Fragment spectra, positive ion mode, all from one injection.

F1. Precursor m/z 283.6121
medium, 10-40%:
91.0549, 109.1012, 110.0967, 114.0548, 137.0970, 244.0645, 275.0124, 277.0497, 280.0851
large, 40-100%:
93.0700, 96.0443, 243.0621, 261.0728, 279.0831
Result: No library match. No formula scored well. Eluted at 20.2 min.

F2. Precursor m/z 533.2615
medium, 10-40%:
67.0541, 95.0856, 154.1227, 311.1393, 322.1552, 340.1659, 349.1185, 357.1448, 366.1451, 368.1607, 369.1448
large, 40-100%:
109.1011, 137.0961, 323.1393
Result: Best ion formula, uncertain: C29H36F3N2O4+. Eluted at 20.2 min.
Ranked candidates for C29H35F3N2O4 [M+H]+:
  CCOC(=O)C12CCC=C1N(CCC1=CCCCC1)C(=O)C(CC(=O)NCc1cccc(C(F)(F)F)c1)C2, p=0.21
  something else, p=0.79

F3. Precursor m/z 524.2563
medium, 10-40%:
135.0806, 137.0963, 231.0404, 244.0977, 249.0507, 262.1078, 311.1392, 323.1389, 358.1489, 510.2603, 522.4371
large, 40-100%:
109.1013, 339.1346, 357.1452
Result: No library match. No formula scored well. Small ions: 137.0963 C9H13O+, 135.0806 C9H11O+, 109.1013 C8H13+. Eluted at 20.3 min.

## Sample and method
Species: Streptomyces
Acquired on: maXis
Preparation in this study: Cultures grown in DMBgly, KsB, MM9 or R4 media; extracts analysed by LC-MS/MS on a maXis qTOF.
Sample metadata: medium: R4; strain: SW4
Data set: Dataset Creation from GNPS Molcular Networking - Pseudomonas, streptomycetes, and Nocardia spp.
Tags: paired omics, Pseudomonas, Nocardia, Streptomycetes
